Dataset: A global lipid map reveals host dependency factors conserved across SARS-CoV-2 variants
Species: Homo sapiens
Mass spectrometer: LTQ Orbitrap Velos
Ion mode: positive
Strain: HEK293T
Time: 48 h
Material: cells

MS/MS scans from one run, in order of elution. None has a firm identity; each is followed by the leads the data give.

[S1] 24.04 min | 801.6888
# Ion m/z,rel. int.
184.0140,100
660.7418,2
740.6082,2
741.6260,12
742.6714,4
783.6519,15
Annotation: C46H94N2O6P+; most likely C46H93N2O6P as [M+H]+. No structure assigned. Class: Sphingolipids. A better scan would help confirm this. Estimated probability 0.86.

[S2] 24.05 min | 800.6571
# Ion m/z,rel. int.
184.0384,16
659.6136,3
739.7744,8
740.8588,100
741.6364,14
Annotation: Best ion formula, uncertain: C46H91NO7P+. A better scan would help confirm this. Much of the strong signal is not assigned to this ion.

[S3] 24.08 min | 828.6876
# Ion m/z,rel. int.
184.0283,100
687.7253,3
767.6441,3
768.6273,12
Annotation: Best ion formula, uncertain: C48H95NO7P+. A better scan would help confirm this.

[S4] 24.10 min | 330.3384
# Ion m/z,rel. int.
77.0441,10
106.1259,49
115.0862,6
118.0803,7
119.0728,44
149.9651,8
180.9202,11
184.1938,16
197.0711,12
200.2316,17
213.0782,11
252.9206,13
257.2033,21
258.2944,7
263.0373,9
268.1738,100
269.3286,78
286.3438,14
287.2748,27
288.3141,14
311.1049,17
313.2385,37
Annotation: Best ion formula, uncertain: C20H44NO2+. Much of the strong signal is not assigned to this ion.

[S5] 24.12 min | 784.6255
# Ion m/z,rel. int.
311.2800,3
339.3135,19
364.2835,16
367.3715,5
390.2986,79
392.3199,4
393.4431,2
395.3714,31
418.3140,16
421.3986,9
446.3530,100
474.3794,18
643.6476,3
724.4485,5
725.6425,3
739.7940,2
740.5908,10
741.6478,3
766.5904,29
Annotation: Best ion formula, uncertain: C45H87NO7P+. Class: Glycerophospholipids. A better scan would help confirm this. Estimated probability 0.77.
Annotated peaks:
  m/z 418.3140 C29H40NO+
  m/z 766.5904 C45H83O7P+•

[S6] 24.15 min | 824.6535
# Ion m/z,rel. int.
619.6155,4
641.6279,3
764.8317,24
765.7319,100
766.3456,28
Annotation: Composition C46H92NNaO7P+; not identified further. Another ion of the same compound would help confirm this. Much of the strong signal is not assigned to this ion.

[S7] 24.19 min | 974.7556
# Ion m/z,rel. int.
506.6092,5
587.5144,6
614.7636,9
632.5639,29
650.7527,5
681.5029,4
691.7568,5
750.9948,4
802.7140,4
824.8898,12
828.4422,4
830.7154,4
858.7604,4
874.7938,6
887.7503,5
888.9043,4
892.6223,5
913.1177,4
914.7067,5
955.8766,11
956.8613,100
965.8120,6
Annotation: Best ion formula, uncertain: C54H104NO13+. A better scan would help confirm this. Much of the strong signal is not assigned to this ion.

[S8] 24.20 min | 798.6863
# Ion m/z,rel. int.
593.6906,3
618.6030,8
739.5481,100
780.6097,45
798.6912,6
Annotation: Best ion formula, uncertain: C47H92NO8+. A better scan would help confirm this. Much of the strong signal is not assigned to this ion.
